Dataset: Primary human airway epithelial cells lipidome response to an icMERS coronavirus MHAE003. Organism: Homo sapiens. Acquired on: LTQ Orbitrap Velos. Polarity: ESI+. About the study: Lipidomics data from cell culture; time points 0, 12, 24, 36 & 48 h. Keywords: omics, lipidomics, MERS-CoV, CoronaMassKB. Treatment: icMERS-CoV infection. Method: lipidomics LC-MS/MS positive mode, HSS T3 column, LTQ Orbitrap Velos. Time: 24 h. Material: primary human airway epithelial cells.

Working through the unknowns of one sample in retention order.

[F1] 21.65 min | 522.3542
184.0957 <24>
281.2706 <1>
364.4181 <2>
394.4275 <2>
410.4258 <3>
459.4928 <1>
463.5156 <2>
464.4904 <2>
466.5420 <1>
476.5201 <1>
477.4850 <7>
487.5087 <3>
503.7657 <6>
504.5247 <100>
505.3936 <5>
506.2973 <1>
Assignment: Tentative composition C26H53NO7P+. Some main peaks are unassigned, so the spectrum may be mixed.

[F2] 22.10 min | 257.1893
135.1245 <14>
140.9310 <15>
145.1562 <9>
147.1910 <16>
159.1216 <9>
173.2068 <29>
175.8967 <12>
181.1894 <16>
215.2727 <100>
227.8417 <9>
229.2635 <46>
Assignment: Tentative composition C18H25O+. Another ion of the same compound would help confirm this. Some main peaks are unassigned, so the spectrum may be mixed.

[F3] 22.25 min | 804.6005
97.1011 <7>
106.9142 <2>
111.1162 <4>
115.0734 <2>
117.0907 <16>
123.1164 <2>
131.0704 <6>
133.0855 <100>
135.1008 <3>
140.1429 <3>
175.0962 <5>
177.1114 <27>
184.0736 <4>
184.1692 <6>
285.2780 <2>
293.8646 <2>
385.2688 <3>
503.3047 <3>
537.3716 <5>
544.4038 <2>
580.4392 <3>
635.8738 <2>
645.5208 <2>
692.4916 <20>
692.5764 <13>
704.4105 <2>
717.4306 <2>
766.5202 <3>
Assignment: Likely formula C40H82O14 ([M+NH4]+, ion C40H86NO14+). Confidence 0.82.
Peak formulas, by exact mass: 184.1692 C11H22NO+; 177.1114 C8H17O4+; 175.0962 C8H15O4+; 133.0855 C6H13O3+; 131.0704 C6H11O3+; 117.0907 C6H13O2+; 111.1162 C8H15+; 97.1011 C7H13+
Candidates for C40H82O14 [M+NH4]+, with the chance of each: 0.51 CCCCCCCCCCCCCCOCCOCCOCCOCCOCCOCCOCCOCCOCCOCCOCCOCCOCCO; 0.49 other

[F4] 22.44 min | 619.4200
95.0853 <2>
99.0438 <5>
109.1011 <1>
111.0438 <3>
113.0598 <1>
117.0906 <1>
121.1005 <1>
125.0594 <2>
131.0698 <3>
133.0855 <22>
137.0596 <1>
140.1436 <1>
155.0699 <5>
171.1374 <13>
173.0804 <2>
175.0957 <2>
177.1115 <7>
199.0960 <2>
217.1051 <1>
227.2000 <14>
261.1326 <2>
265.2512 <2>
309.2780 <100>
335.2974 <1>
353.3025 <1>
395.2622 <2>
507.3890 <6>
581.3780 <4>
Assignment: Formula candidates: C36H59O8+, score 0.23. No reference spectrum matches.

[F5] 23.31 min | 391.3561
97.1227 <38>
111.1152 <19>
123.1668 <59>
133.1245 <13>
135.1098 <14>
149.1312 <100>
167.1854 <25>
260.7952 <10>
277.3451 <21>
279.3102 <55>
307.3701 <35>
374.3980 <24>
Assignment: Tentative composition C26H47O2+. Some main peaks are unassigned, so the spectrum may be mixed.

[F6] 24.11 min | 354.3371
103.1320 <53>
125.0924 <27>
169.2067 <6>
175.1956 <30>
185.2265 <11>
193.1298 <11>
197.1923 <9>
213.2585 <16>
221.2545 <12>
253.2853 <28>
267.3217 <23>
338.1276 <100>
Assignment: The ion is C22H44NO2+. A better scan would help confirm this. Some main peaks are unassigned, so the spectrum may be mixed.

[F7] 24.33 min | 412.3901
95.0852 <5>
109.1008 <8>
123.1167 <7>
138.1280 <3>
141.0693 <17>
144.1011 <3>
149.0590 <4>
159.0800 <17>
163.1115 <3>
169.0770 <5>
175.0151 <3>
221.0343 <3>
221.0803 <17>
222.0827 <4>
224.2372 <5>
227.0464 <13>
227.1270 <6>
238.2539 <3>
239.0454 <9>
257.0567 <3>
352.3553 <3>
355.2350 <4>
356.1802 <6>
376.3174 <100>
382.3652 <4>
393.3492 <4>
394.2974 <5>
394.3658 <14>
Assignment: By mass alone: 141.0693 C11H9+, 123.1167 C9H15+, 109.1008 C8H13+, 95.0852 C7H11+. Formula: undetermined. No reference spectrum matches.

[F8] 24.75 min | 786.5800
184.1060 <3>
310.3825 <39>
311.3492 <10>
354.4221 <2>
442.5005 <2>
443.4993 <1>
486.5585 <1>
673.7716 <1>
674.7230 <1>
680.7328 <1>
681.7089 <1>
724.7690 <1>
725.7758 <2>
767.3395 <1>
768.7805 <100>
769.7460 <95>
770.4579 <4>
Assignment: Tentative composition C40H82NO13+. What was isolated is the M+2 isotope of that ion.

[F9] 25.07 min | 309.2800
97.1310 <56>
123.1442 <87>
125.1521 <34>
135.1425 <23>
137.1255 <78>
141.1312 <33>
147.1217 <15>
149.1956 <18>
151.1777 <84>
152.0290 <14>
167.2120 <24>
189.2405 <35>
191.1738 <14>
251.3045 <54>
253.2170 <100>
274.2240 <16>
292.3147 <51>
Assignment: The ion is C20H37O2+. A better scan would help confirm this. Some main peaks are unassigned, so the spectrum may be mixed.

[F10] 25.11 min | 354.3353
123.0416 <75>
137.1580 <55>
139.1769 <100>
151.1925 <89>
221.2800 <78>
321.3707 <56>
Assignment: Tentative composition C22H44NO2+. Some main peaks are unassigned, so the spectrum may be mixed.

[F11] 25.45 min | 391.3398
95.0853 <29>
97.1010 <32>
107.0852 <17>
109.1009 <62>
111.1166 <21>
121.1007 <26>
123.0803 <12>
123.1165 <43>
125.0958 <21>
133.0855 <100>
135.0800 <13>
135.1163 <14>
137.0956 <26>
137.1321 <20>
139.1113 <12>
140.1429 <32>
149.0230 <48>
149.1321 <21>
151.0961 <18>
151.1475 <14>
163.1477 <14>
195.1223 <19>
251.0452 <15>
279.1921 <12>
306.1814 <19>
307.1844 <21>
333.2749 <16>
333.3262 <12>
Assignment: [M+H]+ of C22H46O5; a weak lead is 2-[2-[2-(2-tetradecoxyethoxy)ethoxy]ethoxy]ethanol, CCCCCCCCCCCCCCOCCOCCOCCOCCO or something close to it. Class: Organooxygen compounds. Confidence 0.51.
Peak formulas, by exact mass: 195.1223 C8H19O5+; 163.1477 C12H19+; 151.1475 C11H19+; 151.0961 C6H15O4+; 149.1321 C11H17+; 139.1113 C9H15O+; 137.1321 C10H17+; 137.0956 C9H13O+; 135.1163 C10H15+; 135.0800 C9H11O+; 125.0958 C8H13O+; 123.1165 C9H15+; 123.0803 C8H11O+; 121.1007 C9H13+; 111.1166 C8H15+; 109.1009 C8H13+; 107.0852 C8H11+; 97.1010 C7H13+; 95.0853 C7H11+
Candidates for C22H46O5 [M+H]+, with the chance of each: 0.38 2-[2-[2-(2-tetradecoxyethoxy)ethoxy]ethoxy]ethanol, CCCCCCCCCCCCCCOCCOCCOCCOCCO; 0.62 other

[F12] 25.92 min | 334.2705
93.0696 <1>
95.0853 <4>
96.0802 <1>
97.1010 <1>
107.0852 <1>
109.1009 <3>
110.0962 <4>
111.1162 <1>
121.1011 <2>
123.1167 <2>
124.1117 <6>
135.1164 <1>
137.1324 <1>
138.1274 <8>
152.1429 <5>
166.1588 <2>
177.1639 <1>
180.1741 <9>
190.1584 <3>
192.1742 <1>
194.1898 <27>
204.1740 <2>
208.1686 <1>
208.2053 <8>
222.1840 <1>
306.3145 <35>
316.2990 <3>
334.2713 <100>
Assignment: Tentative composition C19H37NNaO2+. Another ion of the same compound would help confirm this. Confidence 0.80.
Peak formulas, by exact mass: 334.2713 C19H37NNaO2+ precursor; 208.2053 C14H26N+; 194.1898 C13H24N+; 192.1742 C13H22N+; 180.1741 C12H22N+; 166.1588 C11H20N+; 152.1429 C10H18N+; 138.1274 C9H16N+; 124.1117 C8H14N+; 123.1167 C9H15+; 121.1011 C9H13+; 110.0962 C7H12N+; 109.1009 C8H13+; 95.0853 C7H11+

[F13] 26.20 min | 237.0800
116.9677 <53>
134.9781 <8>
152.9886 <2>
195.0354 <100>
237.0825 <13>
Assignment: Probably not a sample metabolite as such: calcium adduct ion, CaC8H21O3S+. Confidence 0.93.

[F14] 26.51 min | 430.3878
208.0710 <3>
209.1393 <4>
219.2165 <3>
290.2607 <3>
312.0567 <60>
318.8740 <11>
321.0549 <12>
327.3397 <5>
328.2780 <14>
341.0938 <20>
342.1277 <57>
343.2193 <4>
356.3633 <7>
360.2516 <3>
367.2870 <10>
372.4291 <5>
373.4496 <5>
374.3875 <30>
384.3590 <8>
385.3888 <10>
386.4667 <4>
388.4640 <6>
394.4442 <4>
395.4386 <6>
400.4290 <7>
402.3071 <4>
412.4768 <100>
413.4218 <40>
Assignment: The ion is C25H52NO4+. A better scan would help confirm this. Some main peaks are unassigned, so the spectrum may be mixed.

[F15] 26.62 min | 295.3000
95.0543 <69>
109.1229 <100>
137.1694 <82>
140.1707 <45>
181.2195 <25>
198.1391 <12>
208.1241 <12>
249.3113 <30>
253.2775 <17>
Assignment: Tentative composition C20H39O+. A better scan would help confirm this. Some main peaks are unassigned, so the spectrum may be mixed.

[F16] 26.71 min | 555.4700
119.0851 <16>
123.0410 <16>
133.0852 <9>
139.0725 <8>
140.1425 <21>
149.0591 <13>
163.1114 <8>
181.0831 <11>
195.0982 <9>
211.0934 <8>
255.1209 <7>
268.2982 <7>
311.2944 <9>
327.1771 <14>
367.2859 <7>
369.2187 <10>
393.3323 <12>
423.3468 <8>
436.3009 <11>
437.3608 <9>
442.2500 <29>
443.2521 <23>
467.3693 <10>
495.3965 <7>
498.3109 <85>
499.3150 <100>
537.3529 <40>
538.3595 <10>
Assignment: By mass alone: 140.1425 C9H18N+, 119.0851 C9H11+. Formula: undetermined. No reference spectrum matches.

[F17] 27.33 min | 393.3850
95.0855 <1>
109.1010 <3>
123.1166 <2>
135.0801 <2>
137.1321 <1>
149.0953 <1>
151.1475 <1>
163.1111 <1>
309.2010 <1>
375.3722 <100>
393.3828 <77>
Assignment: Formula candidates: C25H49N2O+, score 0.73. Top candidate: [M+H]+ of C25H48N2O. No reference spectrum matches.

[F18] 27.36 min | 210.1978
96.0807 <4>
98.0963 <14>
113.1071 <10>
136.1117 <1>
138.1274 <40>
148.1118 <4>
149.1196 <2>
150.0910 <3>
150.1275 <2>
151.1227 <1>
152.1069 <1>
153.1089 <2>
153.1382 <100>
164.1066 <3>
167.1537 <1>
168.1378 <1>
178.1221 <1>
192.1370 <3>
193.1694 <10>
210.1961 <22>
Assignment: By mass alone: 153.1382 C9H17N2+, 138.1274 C9H16N+, 113.1071 C6H13N2+, 98.0963 C6H12N+. Formula: undetermined. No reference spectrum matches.

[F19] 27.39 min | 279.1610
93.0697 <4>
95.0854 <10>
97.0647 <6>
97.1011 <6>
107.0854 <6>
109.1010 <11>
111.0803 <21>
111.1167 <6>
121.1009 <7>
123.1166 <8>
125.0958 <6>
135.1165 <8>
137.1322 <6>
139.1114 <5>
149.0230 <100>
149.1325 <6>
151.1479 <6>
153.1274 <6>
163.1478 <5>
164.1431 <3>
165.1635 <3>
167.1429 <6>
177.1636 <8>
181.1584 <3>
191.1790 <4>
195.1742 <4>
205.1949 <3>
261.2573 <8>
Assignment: Formula candidates: C13H27O4S+, score 0.56. Top candidate: [M+H]+ of C13H26O4S. Assuming C13H27O4S+: fragment formulas: 195.1742 C13H23O+, 177.1636 C13H21+, 167.1429 C11H19O+, 163.1478 C12H19+, 153.1274 C10H17O+, 151.1479 C11H19+, 149.1325 C11H17+, 139.1114 C9H15O+, 137.1322 C10H17+, 135.1165 C10H15+, 125.0958 C8H13O+, 123.1166 C9H15+, 121.1009 C9H13+, 111.1167 C8H15+, 111.0803 C7H11O+, 109.1010 C8H13+, 107.0854 C8H11+, 97.1011 C7H13+, 97.0647 C6H9O+, 95.0854 C7H11+. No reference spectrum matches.
